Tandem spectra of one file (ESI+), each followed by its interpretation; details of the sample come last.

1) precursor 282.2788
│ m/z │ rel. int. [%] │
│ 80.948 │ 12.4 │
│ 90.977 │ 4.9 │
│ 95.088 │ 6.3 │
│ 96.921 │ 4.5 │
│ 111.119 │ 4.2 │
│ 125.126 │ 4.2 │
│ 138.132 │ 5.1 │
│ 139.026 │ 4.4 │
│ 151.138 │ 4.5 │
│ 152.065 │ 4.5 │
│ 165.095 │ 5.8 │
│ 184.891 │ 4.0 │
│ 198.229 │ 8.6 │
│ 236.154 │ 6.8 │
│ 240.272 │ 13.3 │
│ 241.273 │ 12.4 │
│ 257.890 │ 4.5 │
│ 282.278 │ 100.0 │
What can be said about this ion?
Ion formula C18H36NO+; adduct and structure open. This scan alone may not settle the call. RT = 875 s

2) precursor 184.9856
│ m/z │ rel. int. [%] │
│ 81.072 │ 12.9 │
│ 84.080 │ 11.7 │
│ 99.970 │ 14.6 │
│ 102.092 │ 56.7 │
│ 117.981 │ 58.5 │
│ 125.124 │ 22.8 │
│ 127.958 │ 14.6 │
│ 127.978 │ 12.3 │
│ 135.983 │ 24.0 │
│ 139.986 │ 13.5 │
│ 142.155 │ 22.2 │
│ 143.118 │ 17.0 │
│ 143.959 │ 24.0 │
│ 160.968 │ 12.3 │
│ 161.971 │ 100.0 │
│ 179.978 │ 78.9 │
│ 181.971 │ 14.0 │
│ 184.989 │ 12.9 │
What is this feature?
Reads as inorganic or metal-containing ion. This scan alone may not settle the call. RT = 876 s

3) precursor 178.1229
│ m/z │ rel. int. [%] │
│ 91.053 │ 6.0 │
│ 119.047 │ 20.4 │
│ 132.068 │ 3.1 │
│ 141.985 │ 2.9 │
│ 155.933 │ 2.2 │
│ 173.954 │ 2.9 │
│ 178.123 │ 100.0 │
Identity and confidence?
Ion formula C11H16NO+; adduct and structure open. This scan alone may not settle the call. RT = 877 s

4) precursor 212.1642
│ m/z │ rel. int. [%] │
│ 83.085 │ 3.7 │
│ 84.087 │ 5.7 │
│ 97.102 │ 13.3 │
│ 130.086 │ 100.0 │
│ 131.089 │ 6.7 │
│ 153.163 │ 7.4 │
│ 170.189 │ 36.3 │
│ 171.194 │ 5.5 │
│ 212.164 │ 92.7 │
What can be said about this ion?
Likely formula C12H21NO2 ([M+H]+, ion C12H22NO2+). This scan alone may not settle the call. RT = 880 s.
Ranked candidates for C12H21NO2 [M+H]+: 0.13 1-(cyclohexylamino)cyclopentane-1-carboxylic acid, O=C(O)C1(NC2CCCCC2)CCCC1; 0.04 cyclohexyl piperidine-2-carboxylate, O=C(OC1CCCCC1)C1CCCCN1; 0.03 cyclohexyl piperidine-1-carboxylate, O=C(OC1CCCCC1)N1CCCCC1; 0.80 not listed
Peak assignments: 97.102: C7H13+; 130.086: C6H12NO2+ (loss of C6H10); 153.163: C11H21+ (loss of CHNO2); 212.164: C12H22NO2+ precursor

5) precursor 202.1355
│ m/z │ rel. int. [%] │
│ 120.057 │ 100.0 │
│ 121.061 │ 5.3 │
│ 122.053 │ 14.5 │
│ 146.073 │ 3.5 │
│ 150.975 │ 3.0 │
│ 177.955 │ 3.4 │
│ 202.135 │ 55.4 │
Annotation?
Ion formula C11H21ClN+; adduct and structure open. This scan alone may not settle the call. RT = 880 s.
Peak assignments: 120.057: C5H11ClN+ (loss of C6H10); 202.135: C11H21ClN+ precursor

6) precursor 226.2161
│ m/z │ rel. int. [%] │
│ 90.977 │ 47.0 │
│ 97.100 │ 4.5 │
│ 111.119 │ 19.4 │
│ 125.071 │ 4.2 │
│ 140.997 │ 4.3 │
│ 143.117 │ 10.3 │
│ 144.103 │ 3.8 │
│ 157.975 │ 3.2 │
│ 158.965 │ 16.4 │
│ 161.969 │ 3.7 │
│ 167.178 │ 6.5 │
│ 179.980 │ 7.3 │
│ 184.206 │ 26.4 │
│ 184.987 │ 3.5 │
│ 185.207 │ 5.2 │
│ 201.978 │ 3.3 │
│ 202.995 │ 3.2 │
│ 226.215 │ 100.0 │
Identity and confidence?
Tentative composition C14H28NO+. RT = 880 s

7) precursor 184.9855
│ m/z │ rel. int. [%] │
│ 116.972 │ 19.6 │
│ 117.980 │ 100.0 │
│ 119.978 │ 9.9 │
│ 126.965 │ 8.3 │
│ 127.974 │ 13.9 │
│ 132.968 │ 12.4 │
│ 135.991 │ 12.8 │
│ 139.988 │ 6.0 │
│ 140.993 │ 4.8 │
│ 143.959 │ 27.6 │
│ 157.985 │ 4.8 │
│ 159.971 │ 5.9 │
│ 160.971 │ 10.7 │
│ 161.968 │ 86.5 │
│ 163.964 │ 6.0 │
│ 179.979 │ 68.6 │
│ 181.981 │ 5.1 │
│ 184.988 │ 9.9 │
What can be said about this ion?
Reads as inorganic or metal-containing ion. RT = 882 s

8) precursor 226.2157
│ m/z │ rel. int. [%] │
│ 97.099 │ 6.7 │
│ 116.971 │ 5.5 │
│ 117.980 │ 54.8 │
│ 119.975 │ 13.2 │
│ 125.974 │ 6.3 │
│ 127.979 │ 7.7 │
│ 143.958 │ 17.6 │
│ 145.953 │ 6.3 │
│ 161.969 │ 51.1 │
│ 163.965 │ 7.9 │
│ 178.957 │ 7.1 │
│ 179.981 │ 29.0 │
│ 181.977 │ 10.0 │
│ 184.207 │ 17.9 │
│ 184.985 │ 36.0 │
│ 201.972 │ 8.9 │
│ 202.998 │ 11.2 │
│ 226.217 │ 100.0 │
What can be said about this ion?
Tentative composition C14H28NO+. This scan alone may not settle the call. Much of the strong signal is not assigned to this ion. RT = 882 s

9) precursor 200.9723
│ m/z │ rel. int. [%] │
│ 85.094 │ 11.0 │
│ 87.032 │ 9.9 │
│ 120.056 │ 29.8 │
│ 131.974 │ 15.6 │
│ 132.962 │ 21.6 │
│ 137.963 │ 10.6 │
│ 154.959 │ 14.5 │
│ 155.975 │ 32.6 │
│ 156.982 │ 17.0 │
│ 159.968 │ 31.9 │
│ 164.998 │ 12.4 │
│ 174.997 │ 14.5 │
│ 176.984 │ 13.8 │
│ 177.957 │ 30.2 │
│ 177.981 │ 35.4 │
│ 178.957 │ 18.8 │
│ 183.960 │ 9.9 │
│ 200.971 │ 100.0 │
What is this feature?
Tentative composition C9H3ClNaO2+. This scan alone may not settle the call. RT = 882 s

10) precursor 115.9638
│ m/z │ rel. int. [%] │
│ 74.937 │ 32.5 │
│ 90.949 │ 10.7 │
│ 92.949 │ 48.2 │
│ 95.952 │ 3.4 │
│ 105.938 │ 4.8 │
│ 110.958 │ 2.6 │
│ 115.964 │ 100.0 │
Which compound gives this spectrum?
Reads as inorganic or metal-containing ion. RT = 883 s

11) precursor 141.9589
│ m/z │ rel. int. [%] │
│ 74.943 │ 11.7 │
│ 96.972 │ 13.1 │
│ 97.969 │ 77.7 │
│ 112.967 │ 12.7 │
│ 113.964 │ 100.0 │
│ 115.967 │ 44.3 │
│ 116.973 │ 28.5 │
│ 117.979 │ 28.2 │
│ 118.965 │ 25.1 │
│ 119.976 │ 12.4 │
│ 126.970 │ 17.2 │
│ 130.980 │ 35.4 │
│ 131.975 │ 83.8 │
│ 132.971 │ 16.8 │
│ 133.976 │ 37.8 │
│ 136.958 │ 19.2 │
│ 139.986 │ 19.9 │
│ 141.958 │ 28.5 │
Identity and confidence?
Reads as inorganic or metal-containing ion. RT = 883 s

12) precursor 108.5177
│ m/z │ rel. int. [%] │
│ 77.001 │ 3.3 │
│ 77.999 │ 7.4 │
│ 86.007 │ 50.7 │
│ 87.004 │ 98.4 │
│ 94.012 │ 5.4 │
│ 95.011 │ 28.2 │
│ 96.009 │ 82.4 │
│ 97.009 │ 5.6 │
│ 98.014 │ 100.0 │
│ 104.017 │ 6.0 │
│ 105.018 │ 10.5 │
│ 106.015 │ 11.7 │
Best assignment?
No formula scored well. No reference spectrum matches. RT = 884 s

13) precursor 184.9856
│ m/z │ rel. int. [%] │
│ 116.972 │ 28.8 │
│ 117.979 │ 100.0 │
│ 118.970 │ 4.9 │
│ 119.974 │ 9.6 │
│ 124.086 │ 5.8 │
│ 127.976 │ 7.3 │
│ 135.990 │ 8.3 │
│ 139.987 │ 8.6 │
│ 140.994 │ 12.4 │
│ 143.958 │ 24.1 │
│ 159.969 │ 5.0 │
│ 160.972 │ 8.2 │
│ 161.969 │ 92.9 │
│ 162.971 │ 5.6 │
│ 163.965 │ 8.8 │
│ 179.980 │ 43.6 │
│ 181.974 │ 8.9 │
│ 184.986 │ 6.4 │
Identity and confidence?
Reads as inorganic or metal-containing ion. RT = 884 s

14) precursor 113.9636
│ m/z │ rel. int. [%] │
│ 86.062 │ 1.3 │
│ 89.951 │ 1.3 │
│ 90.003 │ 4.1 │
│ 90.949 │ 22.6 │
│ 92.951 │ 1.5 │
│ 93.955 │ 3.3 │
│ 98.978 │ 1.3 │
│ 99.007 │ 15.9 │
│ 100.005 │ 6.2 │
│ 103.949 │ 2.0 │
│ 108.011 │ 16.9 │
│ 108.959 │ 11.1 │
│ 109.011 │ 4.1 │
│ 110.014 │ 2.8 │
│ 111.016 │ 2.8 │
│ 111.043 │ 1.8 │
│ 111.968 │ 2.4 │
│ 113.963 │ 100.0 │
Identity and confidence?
Reads as inorganic or metal-containing ion. This scan alone may not settle the call. RT = 884 s

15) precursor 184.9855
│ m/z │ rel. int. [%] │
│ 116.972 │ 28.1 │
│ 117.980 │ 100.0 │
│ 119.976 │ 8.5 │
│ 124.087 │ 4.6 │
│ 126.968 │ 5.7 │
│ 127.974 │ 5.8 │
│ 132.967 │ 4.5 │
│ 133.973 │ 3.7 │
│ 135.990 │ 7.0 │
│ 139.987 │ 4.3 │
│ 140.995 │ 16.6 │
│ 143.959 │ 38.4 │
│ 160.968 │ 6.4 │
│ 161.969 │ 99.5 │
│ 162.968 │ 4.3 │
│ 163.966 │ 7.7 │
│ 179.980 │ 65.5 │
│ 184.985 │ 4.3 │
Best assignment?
Reads as inorganic or metal-containing ion. RT = 885 s

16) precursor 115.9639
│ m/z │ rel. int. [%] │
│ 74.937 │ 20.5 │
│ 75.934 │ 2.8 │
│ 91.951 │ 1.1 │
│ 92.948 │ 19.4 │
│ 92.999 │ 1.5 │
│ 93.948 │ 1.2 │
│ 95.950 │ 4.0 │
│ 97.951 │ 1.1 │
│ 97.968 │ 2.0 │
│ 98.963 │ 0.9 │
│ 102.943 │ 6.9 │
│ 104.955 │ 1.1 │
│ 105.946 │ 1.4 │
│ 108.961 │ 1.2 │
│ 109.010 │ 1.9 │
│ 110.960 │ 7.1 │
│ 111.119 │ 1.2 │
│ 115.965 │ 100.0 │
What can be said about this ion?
Reads as inorganic or metal-containing ion. RT = 885 s

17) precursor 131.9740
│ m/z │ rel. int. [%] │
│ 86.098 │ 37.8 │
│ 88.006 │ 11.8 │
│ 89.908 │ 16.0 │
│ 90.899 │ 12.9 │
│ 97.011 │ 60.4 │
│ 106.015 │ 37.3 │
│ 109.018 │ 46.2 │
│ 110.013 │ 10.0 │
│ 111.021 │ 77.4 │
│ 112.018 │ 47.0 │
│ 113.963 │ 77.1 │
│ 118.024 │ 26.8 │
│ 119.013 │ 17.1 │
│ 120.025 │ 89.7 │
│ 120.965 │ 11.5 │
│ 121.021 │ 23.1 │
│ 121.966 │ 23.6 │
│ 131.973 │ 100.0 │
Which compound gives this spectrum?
Probably not a sample metabolite as such: iron adduct ion, FeC2H6NO2+. This scan alone may not settle the call. RT = 885 s

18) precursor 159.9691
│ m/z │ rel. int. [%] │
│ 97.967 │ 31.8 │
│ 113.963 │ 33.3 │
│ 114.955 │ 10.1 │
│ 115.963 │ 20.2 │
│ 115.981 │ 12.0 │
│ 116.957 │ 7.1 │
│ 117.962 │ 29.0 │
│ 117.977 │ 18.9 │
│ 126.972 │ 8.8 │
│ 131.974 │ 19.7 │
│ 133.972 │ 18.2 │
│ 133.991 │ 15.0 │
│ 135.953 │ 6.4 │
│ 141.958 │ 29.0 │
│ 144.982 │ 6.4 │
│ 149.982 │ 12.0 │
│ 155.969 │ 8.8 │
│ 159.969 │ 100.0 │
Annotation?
Tentative composition C4H2NO4S+. This scan alone may not settle the call. RT = 885 s

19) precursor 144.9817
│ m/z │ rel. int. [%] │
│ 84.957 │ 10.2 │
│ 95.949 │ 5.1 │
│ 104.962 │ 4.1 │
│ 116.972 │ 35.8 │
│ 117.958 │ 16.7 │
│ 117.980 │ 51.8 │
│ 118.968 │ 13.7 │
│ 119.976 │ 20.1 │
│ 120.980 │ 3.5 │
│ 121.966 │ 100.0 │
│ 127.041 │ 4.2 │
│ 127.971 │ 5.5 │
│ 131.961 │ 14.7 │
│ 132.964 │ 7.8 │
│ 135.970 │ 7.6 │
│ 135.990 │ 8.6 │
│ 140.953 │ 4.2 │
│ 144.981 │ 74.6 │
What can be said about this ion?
Reads as inorganic or metal-containing ion. RT = 885 s

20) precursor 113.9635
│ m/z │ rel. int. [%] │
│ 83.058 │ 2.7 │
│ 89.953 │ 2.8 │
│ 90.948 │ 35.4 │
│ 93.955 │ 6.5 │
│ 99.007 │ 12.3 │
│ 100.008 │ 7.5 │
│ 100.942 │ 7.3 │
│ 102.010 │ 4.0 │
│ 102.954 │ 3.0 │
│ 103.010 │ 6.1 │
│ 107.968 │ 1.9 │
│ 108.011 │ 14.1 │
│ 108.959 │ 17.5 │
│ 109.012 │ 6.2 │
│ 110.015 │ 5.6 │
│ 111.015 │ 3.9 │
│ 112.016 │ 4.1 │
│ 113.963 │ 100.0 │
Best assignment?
Reads as inorganic or metal-containing ion. This scan alone may not settle the call. RT = 886 s

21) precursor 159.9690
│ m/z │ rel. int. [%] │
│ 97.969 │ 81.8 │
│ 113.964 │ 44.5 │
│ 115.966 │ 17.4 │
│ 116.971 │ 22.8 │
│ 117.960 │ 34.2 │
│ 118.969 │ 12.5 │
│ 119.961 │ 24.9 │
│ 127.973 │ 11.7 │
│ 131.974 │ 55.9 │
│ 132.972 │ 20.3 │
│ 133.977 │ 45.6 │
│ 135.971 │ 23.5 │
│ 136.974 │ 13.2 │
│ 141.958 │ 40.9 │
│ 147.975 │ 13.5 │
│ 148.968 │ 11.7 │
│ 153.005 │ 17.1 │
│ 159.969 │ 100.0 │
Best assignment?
Tentative composition C4H2NO4S+. This scan alone may not settle the call. RT = 886 s

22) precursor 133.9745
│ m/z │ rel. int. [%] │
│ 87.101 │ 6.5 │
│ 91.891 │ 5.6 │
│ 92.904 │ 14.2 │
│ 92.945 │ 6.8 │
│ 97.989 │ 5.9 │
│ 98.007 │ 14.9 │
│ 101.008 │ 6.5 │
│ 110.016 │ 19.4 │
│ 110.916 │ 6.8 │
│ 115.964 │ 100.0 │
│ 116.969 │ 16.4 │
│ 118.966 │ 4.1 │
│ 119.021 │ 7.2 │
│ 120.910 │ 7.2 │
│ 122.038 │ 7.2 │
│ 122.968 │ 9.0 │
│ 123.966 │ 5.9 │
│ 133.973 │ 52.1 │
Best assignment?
Probably not a sample metabolite as such: nickel adduct ion, NiC2H6NO2+. This scan alone may not settle the call. RT = 886 s

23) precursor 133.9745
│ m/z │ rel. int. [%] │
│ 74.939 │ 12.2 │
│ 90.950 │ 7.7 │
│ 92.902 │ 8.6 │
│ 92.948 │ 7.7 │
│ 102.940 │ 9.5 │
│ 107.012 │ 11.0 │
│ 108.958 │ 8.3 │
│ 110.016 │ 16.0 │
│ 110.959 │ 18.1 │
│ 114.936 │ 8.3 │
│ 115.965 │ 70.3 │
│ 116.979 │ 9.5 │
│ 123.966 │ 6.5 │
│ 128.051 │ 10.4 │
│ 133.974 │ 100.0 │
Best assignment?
Reads as inorganic or metal-containing ion. RT = 887 s

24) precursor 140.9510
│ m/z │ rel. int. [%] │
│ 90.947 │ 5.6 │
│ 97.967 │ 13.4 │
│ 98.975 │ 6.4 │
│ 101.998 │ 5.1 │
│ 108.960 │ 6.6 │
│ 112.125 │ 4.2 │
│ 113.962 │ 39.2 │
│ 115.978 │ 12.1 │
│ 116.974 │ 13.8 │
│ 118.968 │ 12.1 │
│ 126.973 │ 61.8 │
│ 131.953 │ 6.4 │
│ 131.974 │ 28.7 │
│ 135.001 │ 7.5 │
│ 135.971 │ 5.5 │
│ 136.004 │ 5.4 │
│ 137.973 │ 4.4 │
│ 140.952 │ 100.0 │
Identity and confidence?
Reads as inorganic or metal-containing ion. RT = 888 s

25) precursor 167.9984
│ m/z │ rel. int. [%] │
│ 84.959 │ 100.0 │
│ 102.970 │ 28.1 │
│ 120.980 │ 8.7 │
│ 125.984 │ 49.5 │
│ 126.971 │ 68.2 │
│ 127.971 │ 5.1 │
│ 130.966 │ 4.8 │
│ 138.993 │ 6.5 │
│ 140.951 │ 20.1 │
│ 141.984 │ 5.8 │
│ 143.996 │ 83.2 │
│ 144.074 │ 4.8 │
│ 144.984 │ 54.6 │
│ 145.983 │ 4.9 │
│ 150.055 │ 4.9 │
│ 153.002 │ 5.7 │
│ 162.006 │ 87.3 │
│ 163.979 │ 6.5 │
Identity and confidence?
Reads as inorganic or metal-containing ion. RT = 888 s

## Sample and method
Mass spectrometer: maXis
Run type: blank
Study: CalTech murine model autism study
Accession: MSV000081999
